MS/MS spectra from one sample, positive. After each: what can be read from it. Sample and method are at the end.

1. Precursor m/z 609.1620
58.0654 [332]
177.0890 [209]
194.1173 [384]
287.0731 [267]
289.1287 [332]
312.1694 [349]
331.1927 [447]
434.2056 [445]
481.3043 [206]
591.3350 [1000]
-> Best ion formula, uncertain: C31H29O13+. A better scan would help confirm this. tR 4.6 min.

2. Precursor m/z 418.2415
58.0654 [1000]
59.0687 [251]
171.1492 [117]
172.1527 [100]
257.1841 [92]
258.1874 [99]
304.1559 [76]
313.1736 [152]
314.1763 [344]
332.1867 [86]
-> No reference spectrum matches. No confident formula. Fragments with one fitting formula: 171.1492 C9H19N2O+, 58.0654 C3H8N+. tR 4.6 min.

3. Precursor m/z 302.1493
58.0654 [1000] [C3H8N+]
132.0807 [237] [C9H10N+]
146.0963 [57] [C10H12N+]
189.1021 [724] [C11H13N2O+]
190.1055 [45]
217.0970 [338] [C12H13N2O2+ loss of C4H7NO]
302.1502 [70] [precursor]
-> Likely formula C16H19N3O3 ([M+H]+, ion C16H20N3O3+). tR 4.6 min.
Chance of each structure for C16H19N3O3 [M+H]+: CC1C(=O)N(C)C(=Cc2ccccc2)C(=O)NCC(=O)N1C (in silico): 15% | none of these: 85%

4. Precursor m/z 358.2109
58.0654 [1000] [C3H8N+]
91.0541 [74] [C7H7+]
132.0807 [316] [C9H10N+]
169.1334 [86] [C9H17N2O+]
177.0882 [113]
181.1334 [82] [C10H17N2O+]
188.0705 [182] [C11H10NO2+]
301.1543 [115] [C17H21N2O3+ loss of C3H7N]
327.1696 [78] [C19H23N2O3+ loss of CH5N]
358.2121 [126] [precursor]
-> Likely formula C20H27N3O3 ([M+H]+, ion C20H28N3O3+). tR 4.6 min.

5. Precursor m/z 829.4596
58.0654 [913] [C3H8N+]
171.1492 [340] [C9H19N2O+]
199.1442 [375] [C10H19N2O2+]
217.0972 [197] [C12H13N2O2+]
302.1499 [280] [C16H20N3O3+]
312.1705 [587] [C18H22N3O2+]
330.1809 [197] [C18H24N3O3+]
358.2124 [171] [C20H28N3O3+]
415.2343 [1000]
416.2377 [149]
-> Best ion formula, uncertain: C44H61N8O8+. tR 4.6 min.

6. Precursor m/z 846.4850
171.1491 [150] [C9H19N2O+]
199.1441 [194] [C10H19N2O2+]
217.0971 [106] [C12H13N2O2+]
238.1550 [114] [C12H20N3O2+]
302.1497 [198] [C16H20N3O3+]
312.1704 [473] [C18H22N3O2+]
330.1809 [102] [C18H24N3O3+]
415.2336 [1000]
416.2371 [109]
437.2156 [167]
-> Likely Tentoxin, CC(C)CC1NC(=O)C(C)N(C)C(=O)CNC(=O)C(=Cc2ccccc2)N(C)C1=O or a close isomer (C22H30N4O4, [2M+NH4]+). Another ion of the same compound would help confirm this. tR 4.6 min.

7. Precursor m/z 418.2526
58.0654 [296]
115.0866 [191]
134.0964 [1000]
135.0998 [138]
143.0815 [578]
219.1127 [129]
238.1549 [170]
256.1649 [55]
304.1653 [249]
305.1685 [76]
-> Likely formula C22H32N4O4 ([M+H]+, ion C22H33N4O4+). Likely class: Carboxylic acids and derivatives. The selected precursor is its M+1 isotope peak. tR 4.6 min.

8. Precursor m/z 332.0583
314.0479 [1000] [C16H12NO4S+ loss of H2O]
315.0509 [105]
332.0583 [406] [precursor]
-> Best ion formula, uncertain: C16H14NO5S+. tR 4.6 min.
Chance of each structure for C16H13NO5S [M+H]+: Altenusinoide B, COc1cc(O)c(C(=O)O)c(-c2cc(O)c3ncsc3c2C)c1: 17% | Altenusinoide A, COc1cc(O)c(C(=O)O)c(-c2c(C)cc(O)c3ncsc23)c1: 10% | none of these: 73%

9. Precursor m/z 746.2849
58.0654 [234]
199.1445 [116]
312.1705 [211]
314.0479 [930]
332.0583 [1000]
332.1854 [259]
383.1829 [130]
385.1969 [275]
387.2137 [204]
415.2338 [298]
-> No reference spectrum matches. No confident formula. Fragments with one fitting formula: 58.0654 C3H8N+. tR 4.6 min.

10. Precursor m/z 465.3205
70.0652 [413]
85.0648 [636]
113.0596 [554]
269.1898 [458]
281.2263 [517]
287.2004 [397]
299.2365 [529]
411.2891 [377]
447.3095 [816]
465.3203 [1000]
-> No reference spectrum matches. No confident formula. Neutral losses: H2O to 447.3095, 3 H2O to 411.2891. Fragments with one fitting formula: 113.0596 C6H9O2+, 85.0648 C5H9O+, 70.0652 C4H8N+. Often a marker: 70.0652 (proline immonium); isomers are possible. tR 4.6 min.

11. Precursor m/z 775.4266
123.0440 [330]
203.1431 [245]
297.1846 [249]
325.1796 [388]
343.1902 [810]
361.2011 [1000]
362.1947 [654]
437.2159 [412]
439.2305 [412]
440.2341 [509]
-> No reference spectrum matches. No confident formula. Fragments with one fitting formula: 123.0440 C7H7O2+. tR 4.7 min.

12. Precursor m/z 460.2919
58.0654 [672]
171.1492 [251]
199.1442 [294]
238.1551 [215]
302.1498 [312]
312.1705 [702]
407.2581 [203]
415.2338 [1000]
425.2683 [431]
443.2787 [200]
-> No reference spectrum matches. Candidate ion formulas, none certain: C24H38N5O4+ (70% of fragment height). Neutral losses: C2H7N to 415.2338. Fragments with one fitting formula: 171.1492 C9H19N2O+, 58.0654 C3H8N+. tR 4.7 min.

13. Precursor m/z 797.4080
383.1826 [106] [C21H28NaO5+]
401.1930 [43] [C21H30NaO6+]
437.2157 [1000]
438.2187 [148]
-> Best ion formula, uncertain: C42H62NaO13+. Another ion of the same compound would help confirm this. tR 4.7 min.

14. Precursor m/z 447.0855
298.0532 [330] [C16H12NO3S+]
300.0688 [755] [C16H14NO3S+]
326.0472 [490] [C17H12NO4S+]
328.0636 [1000] [C17H14NO4S+]
337.0817 [390] [C18H13N2O5+]
344.0585 [929] [C17H14NO5S+]
383.0875 [455] [C19H15N2O7+ loss of CH4OS]
392.0664 [325] [C17H16N2O7S+•]
411.2890 [336]
447.0853 [463] [precursor]
-> Likely formula C20H18N2O8S ([M+H]+, ion C20H19N2O8S+). tR 4.7 min.

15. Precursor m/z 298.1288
69.0336 [103] [C4H5O+]
153.0546 [106] [C8H9O3+]
182.0813 [96] [C9H12NO3+]
184.0606 [103] [C8H10NO4+]
186.0762 [387] [C8H12NO4+]
210.0760 [69] [C10H12NO4+ loss of C4H8O2]
228.0866 [1000] [C10H14NO5+ loss of C4H6O]
229.0899 [65]
230.0659 [528] [C9H12NO6+ loss of C5H8]
298.1281 [329] [precursor]
-> Likely formula C14H19NO6 ([M+H]+, ion C14H20NO6+). tR 4.7 min.

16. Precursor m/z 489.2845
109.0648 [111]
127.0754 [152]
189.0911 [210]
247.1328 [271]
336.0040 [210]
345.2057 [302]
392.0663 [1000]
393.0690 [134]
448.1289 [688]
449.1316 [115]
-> Best ion formula, uncertain: C28H41O7+. A better scan would help confirm this. Much of the strong signal is not assigned to this ion. tR 4.7 min.

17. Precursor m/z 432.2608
58.0654 [1000] [C3H8N+]
140.0706 [380] [C7H10NO2+]
312.1706 [749] [C18H22N3O2+]
358.0380 [659]
370.2007 [382]
376.0486 [505]
397.2003 [448]
414.2281 [456]
415.0592 [681]
415.2306 [825]
-> Best ion formula, uncertain: C22H34N5O4+. tR 4.7 min.

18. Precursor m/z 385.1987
163.0365 [92] [C7H8NaO3+]
245.1512 [347] [C14H22NaO2+]
246.1548 [30]
320.1126 [16]
385.1983 [1000] [precursor]
-> Likely formula C21H30O5 ([M+Na]+, ion C21H30NaO5+). tR 4.7 min.
Chance of each structure for C21H30O5 [M+Na]+: Talarolutin A, CC1CC(=O)C2=C(O1)OC1(C)CCC3C(C)(C)C(O)CC(=O)C3(C)C1C2: 6% | CC1CC(=O)C2=C(O1)OC1(C)CCC3(O)C(C)(C)CCC(=O)C3(C)C1C2: 4% | none of these: 90%

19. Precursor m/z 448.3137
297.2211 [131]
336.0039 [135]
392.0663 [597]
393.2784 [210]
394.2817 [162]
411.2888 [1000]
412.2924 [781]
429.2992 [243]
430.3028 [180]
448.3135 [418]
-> Best ion formula, uncertain: C27H43O5+. The selected precursor is its M+1 isotope peak. tR 4.7 min.

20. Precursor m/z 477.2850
85.0648 [664] [C5H9O+]
113.0597 [683] [C6H9O2+]
281.1535 [785]
311.2004 [319] [C21H27O2+]
401.2321 [267] [C24H33O5+ loss of C3H8O2]
405.2418 [219] [C27H33O3+ loss of H8O4]
423.2522 [438] [C27H35O4+ loss of 3 H2O]
441.2616 [322]
459.2733 [1000] [C27H39O6+ loss of H2O]
477.2848 [584] [precursor]
-> Likely formula C27H40O7 ([M+H]+, ion C27H41O7+). tR 4.7 min.

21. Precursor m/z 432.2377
58.0654 [644] [C3H8N+]
83.0491 [447] [C5H7O+]
312.1704 [489]
358.0379 [529]
370.2012 [465] [C22H28NO4+ loss of C2H6O2]
376.0482 [394]
414.2276 [621] [C24H32NO5+ loss of H2O]
415.0591 [571]
415.2327 [585]
432.2383 [1000] [precursor]
-> Best ion formula, uncertain: C24H34NO6+. tR 4.8 min.

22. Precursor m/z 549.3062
85.0648 [844] [C5H9O+]
113.0596 [846] [C6H9O2+]
187.1481 [423] [C14H19+]
295.2052 [609] [C21H27O+]
297.2210 [1000] [C21H29O+]
409.2730 [662] [C27H37O3+]
427.2832 [381] [C27H39O4+]
473.2528 [414] [C27H37O7+ loss of C3H8O2]
531.2949 [919] [C30H43O8+ loss of H2O]
549.3053 [492] [precursor]
-> Likely formula C30H44O9 ([M+H]+, ion C30H45O9+). Likely class: Steroids and steroid derivatives. tR 4.8 min.

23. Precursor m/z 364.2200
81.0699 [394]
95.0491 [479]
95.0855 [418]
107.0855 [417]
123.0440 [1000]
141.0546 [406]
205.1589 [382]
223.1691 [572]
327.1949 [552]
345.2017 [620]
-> Likely formula C21H30O5 ([M+H]+, ion C21H31O5+). The selected precursor is its M+1 isotope peak. tR 4.8 min.

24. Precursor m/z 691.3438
177.0521 [179] [C8H10NaO3+]
203.1041 [163] [C11H16NaO2+]
357.1667 [1000] [C19H26NaO5+]
358.1700 [114]
-> Best ion formula, uncertain: C38H52NaO10+. Another ion of the same compound would help confirm this. tR 4.8 min.

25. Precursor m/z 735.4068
247.1668 [364] [C14H24NaO2+]
401.2294 [1000] [C22H34NaO5+]
402.2328 [135]
-> Likely formula C41H60O10 ([M+Na]+, ion C41H60NaO10+). Another ion of the same compound would help confirm this. tR 4.8 min.

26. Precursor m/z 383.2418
69.0336 [336] [C4H5O+]
201.1275 [276] [C14H17O+]
236.0918 [1000]
243.1741 [205]
259.2057 [204] [C18H27O+]
324.1803 [913]
329.2106 [208] [C21H29O3+ loss of 3 H2O]
347.2206 [193] [C21H31O4+ loss of 2 H2O]
365.1130 [193]
365.2317 [324] [C21H33O5+ loss of H2O]
-> Likely formula C21H34O6 ([M+H]+, ion C21H35O6+). A better scan would help confirm this. tR 4.8 min.

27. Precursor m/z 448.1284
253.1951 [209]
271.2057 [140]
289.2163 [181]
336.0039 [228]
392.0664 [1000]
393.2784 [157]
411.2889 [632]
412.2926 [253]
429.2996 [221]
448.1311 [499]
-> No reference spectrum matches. No confident formula. Neutral losses: C4H8 to 392.0664. tR 4.8 min.

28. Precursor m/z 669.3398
207.0990 [98]
217.0809 [119]
261.1070 [144] [C9H14N6NaO2+]
293.1333 [1000]
337.1594 [532]
369.1854 [190]
575.2775 [95]
607.3035 [542] [C22H40N12NaO7+ loss of C2H6O2]
639.3292 [338] [C23H44N12NaO8+ loss of CH2O]
669.3404 [166] [precursor]
-> Best ion formula, uncertain: C24H46N12NaO9+. tR 4.8 min.
Chance of each structure for C24H46N12O9 [M+Na]+: COCN(COC)c1nc(NCOCNc2nc(N(COC)COC)nc(N(COC)COC)n2)nc(N(COC)COC)n1: 18% | none of these: 82%

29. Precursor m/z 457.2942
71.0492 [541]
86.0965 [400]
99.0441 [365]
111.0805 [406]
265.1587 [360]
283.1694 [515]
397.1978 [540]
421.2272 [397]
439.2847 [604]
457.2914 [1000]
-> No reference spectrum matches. No confident formula. Neutral losses: H2O to 439.2847. Fragments with one fitting formula: 111.0805 C7H11O+, 99.0441 C5H7O2+, 86.0965 C5H12N+, 71.0492 C4H7O+. Often a marker: 86.0965 (leucine or isoleucine immonium); isomers are possible. tR 4.8 min.

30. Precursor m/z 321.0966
137.0598 [197] [C8H9O2+]
163.1117 [199]
231.0652 [778] [C13H11O4+ loss of C3H6O3]
243.0652 [404] [C14H11O4+ loss of C2H6O3]
253.0495 [218] [C15H9O4+ loss of CH8O3]
271.0602 [587] [C15H11O5+ loss of CH6O2]
277.0710 [287] [C14H13O6+ loss of C2H4O]
285.0757 [285] [C16H13O5+ loss of 2 H2O]
303.0501 [211]
303.0851 [1000]
-> Likely formula C16H16O7 ([M+H]+, ion C16H17O7+). tR 4.8 min.

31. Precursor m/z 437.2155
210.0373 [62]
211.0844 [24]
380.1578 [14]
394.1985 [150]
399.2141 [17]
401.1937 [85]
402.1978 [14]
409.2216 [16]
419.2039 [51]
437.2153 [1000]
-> Best ion formula, uncertain: C21H34NaO8+. Another ion of the same compound would help confirm this. tR 4.9 min.

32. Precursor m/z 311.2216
71.0856 [687] [C5H11+]
81.0699 [395] [C6H9+]
93.0699 [455] [C7H9+]
99.0805 [806] [C6H11O+]
133.1012 [494] [C10H13+]
141.0911 [473] [C8H13O2+]
159.1168 [690] [C12H15+]
177.1274 [576] [C12H17O+]
275.2006 [983] [C18H27O2+ loss of 2 H2O]
293.2127 [1000]
-> The ion is C18H31O4+. tR 4.9 min.

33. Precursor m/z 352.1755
69.0336 [148] [C4H5O+]
81.0699 [91] [C6H9+]
95.0855 [110] [C7H11+]
196.1333 [85] [C11H18NO2+]
240.1231 [493] [C12H18NO4+]
242.1386 [300] [C12H20NO4+]
284.1492 [130] [C14H22NO5+ loss of C4H4O]
286.1284 [1000] [C13H20NO6+ loss of C5H6]
287.1321 [88]
352.1764 [493] [precursor]
-> Best ion formula, uncertain: C18H26NO6+. tR 4.9 min.

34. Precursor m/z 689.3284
177.0522 [319] [C8H10NaO3+]
201.0887 [232] [C11H14NaO2+]
203.1044 [126] [C11H16NaO2+]
283.0595 [56] [C16H11O5+]
355.1514 [1000] [C19H24NaO5+]
356.1549 [176]
357.1670 [689] [C19H26NaO5+]
358.1703 [82]
-> Best ion formula, uncertain: C38H50NaO10+. Another ion of the same compound would help confirm this. tR 4.9 min.

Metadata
Species: Alternaria
Acquired on: Q Exactive
Study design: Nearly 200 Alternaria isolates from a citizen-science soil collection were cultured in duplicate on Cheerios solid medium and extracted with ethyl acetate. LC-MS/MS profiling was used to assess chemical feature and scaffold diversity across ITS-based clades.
Time: 3 weeks
Extract: ethyl acetate
Method: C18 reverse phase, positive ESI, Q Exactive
Material: fungal culture extract
Dataset: Chemical and Genetic Fungal Diversity
Repository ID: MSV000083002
